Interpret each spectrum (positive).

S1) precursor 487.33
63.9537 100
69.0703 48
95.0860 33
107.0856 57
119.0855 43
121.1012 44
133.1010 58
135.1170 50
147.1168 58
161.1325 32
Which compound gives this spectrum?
Small ions: 119.0855 C9H11+, 107.0856 C8H11+, 95.0860 C7H11+, 69.0703 C5H9+. Retention time: 2.8 min.

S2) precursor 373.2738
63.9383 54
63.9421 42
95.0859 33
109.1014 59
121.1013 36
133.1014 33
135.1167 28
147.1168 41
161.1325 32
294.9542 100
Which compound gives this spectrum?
Small ions: 109.1014 C8H13+, 95.0859 C7H11+. Retention time: 3.5 min.

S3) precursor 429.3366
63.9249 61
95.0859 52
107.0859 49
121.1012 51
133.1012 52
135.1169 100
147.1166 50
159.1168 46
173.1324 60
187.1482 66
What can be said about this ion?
Small ions: 173.1324 C13H17+, 107.0859 C8H11+, 95.0859 C7H11+. Retention time: 3.9 min.

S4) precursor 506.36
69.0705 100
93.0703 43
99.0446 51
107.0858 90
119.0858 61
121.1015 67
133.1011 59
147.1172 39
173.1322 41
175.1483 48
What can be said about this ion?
Small ions: 173.1322 C13H17+, 119.0858 C9H11+, 107.0858 C8H11+, 99.0446 C5H7O2+, 93.0703 C7H9+, 69.0705 C5H9+. Retention time: 4.1 min.

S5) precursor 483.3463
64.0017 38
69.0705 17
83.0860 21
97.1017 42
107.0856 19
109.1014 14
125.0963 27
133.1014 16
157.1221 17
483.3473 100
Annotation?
Small ions: 125.0963 C8H13O+, 109.1014 C8H13+, 107.0856 C8H11+, 97.1017 C7H13+, 83.0860 C6H11+, 69.0705 C5H9+. Retention time: 4.2 min.

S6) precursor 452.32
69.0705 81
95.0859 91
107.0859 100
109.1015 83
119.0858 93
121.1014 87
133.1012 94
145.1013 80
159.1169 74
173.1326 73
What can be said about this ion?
Small ions: 173.1326 C13H17+, 119.0858 C9H11+, 109.1015 C8H13+, 107.0859 C8H11+, 95.0859 C7H11+, 69.0705 C5H9+. Retention time: 4.2 min.

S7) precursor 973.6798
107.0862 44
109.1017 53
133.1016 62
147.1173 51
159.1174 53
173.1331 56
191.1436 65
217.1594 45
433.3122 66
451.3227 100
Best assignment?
Small ions: 173.1331 C13H17+, 109.1017 C8H13+, 107.0862 C8H11+. Retention time: 4.3 min.

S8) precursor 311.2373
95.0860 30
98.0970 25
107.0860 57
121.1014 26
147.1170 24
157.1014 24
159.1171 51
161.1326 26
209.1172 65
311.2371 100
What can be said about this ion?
Small ions: 157.1014 C12H13+, 107.0860 C8H11+, 98.0970 C6H12N+, 95.0860 C7H11+. Retention time: 4.5 min.

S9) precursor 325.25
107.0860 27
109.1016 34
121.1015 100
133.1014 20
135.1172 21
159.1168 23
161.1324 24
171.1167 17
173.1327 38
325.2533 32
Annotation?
Small ions: 173.1327 C13H17+, 109.1016 C8H13+, 107.0860 C8H11+. Retention time: 4.5 min.

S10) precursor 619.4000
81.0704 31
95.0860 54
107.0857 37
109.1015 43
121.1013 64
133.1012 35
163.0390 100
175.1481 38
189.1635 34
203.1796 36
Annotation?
Small ions: 109.1015 C8H13+, 107.0857 C8H11+, 95.0860 C7H11+, 81.0704 C6H9+. Retention time: 4.5 min.

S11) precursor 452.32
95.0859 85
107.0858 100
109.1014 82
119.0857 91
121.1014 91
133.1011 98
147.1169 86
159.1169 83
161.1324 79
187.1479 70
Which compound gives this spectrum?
Small ions: 119.0857 C9H11+, 109.1014 C8H13+, 107.0858 C8H11+, 95.0859 C7H11+. Retention time: 4.6 min.

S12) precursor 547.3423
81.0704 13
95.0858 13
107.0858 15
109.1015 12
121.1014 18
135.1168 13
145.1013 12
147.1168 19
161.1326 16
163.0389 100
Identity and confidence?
Small ions: 109.1015 C8H13+, 107.0858 C8H11+, 95.0858 C7H11+, 81.0704 C6H9+. Retention time: 4.8 min.

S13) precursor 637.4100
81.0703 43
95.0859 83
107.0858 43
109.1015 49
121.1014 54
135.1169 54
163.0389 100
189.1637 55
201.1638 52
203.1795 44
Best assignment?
Small ions: 109.1015 C8H13+, 107.0858 C8H11+, 95.0859 C7H11+, 81.0703 C6H9+. Retention time: 5.0 min.

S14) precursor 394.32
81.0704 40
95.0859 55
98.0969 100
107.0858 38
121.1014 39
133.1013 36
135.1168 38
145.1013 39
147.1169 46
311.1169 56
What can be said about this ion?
Small ions: 107.0858 C8H11+, 98.0969 C6H12N+, 95.0859 C7H11+, 81.0704 C6H9+. Retention time: 5.0 min.

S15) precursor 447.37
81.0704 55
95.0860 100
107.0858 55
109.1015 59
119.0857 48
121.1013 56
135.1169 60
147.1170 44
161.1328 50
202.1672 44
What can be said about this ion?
Small ions: 119.0857 C9H11+, 109.1015 C8H13+, 107.0858 C8H11+, 95.0860 C7H11+, 81.0704 C6H9+. Retention time: 5.1 min.

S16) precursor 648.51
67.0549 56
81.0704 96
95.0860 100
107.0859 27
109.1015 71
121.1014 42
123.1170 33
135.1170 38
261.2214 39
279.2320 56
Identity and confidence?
Small ions: 109.1015 C8H13+, 107.0859 C8H11+, 95.0860 C7H11+, 81.0704 C6H9+, 67.0549 C5H7+. Retention time: 5.4 min.

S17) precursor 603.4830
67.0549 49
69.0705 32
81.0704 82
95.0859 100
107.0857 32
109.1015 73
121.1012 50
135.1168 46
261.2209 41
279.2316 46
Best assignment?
Small ions: 109.1015 C8H13+, 107.0857 C8H11+, 95.0859 C7H11+, 81.0704 C6H9+, 69.0705 C5H9+, 67.0549 C5H7+. Retention time: 5.7 min.

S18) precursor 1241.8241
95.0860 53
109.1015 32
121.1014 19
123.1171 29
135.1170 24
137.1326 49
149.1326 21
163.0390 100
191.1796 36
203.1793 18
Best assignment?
Small ions: 137.1326 C10H17+, 109.1015 C8H13+, 95.0860 C7H11+. Retention time: 5.7 min.

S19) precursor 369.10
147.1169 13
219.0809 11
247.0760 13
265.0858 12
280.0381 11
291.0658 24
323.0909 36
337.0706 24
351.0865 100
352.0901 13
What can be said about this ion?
No annotation. Retention time: 5.8 min.

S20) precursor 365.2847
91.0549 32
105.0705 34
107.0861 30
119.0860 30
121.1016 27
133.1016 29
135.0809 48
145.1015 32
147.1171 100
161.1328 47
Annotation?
Small ions: 135.0809 C9H11O+, 119.0860 C9H11+, 107.0861 C8H11+, 105.0705 C8H9+, 91.0549 C7H7+. Retention time: 5.9 min.

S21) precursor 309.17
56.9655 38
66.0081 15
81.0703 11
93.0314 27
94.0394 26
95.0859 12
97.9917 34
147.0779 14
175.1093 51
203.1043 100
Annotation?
Small ions: 95.0859 C7H11+, 81.0703 C6H9+. Retention time: 6.1 min.

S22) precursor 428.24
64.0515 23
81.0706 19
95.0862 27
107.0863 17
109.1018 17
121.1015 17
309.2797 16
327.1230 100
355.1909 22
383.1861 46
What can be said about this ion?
Small ions: 109.1018 C8H13+, 107.0863 C8H11+, 95.0862 C7H11+, 81.0706 C6H9+. Retention time: 6.1 min.

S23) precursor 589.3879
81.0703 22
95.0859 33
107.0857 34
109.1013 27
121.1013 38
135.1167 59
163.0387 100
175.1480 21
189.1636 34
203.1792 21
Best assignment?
Small ions: 109.1013 C8H13+, 107.0857 C8H11+, 95.0859 C7H11+, 81.0703 C6H9+. Retention time: 6.2 min.

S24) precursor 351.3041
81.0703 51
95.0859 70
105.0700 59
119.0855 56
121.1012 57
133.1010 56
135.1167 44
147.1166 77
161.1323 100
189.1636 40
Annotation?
Small ions: 119.0855 C9H11+, 105.0700 C8H9+, 95.0859 C7H11+, 81.0703 C6H9+. Retention time: 6.3 min.

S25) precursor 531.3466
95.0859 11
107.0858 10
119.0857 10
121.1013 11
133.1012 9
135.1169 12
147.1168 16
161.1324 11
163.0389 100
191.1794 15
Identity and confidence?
Small ions: 119.0857 C9H11+, 107.0858 C8H11+, 95.0859 C7H11+. Retention time: 6.3 min.

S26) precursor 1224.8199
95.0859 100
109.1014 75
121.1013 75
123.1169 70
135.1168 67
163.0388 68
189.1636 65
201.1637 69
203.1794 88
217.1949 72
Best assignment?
Small ions: 109.1014 C8H13+, 95.0859 C7H11+. Retention time: 6.3 min.

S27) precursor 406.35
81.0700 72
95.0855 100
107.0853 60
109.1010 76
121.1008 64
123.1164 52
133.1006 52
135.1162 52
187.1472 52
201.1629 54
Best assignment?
Small ions: 109.1010 C8H13+, 107.0853 C8H11+, 95.0855 C7H11+, 81.0700 C6H9+. Retention time: 6.3 min.

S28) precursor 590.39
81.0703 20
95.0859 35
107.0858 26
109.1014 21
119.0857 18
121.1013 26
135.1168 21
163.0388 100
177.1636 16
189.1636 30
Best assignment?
Small ions: 119.0857 C9H11+, 109.1014 C8H13+, 107.0858 C8H11+, 95.0859 C7H11+, 81.0703 C6H9+. Retention time: 6.4 min.

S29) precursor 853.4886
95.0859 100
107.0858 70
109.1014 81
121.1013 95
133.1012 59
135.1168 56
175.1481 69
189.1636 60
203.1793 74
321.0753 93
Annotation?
Small ions: 109.1014 C8H13+, 107.0858 C8H11+, 95.0859 C7H11+. Retention time: 6.6 min.

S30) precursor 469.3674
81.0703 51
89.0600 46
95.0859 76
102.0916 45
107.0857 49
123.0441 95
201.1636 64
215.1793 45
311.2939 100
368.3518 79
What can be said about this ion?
Small ions: 123.0441 C7H7O2+, 107.0857 C8H11+, 102.0916 C5H12NO+, 95.0859 C7H11+, 89.0600 C4H9O2+, 81.0703 C6H9+. Retention time: 6.7 min.

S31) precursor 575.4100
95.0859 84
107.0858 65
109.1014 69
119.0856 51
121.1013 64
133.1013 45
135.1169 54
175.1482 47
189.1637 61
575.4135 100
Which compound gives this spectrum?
Small ions: 119.0856 C9H11+, 109.1014 C8H13+, 107.0858 C8H11+, 95.0859 C7H11+. Retention time: 6.7 min.

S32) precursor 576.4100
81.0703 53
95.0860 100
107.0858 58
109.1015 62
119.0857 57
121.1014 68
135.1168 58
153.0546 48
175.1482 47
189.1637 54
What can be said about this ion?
Small ions: 153.0546 C8H9O3+, 119.0857 C9H11+, 109.1015 C8H13+, 107.0858 C8H11+, 95.0860 C7H11+, 81.0703 C6H9+. Retention time: 6.7 min.

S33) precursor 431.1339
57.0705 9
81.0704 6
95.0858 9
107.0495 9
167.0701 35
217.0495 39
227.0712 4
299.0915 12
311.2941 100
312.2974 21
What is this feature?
Small ions: 107.0495 C7H7O+, 95.0858 C7H11+, 81.0704 C6H9+, 57.0705 C4H9+. Retention time: 6.8 min.

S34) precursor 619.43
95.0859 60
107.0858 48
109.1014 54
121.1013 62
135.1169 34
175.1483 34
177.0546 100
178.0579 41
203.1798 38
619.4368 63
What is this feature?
Small ions: 109.1014 C8H13+, 107.0858 C8H11+, 95.0859 C7H11+. Retention time: 6.9 min.

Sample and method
Organism or sample type: Euphorbiaceae
Acquired on: Q-Exactive Plus
Preparation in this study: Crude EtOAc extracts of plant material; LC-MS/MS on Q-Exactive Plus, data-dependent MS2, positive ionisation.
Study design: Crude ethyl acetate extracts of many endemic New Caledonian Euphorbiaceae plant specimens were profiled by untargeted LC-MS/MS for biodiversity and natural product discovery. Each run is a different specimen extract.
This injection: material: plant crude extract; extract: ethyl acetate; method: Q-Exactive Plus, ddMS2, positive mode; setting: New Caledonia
Project: New Caledonian Euphorbiaceae part2
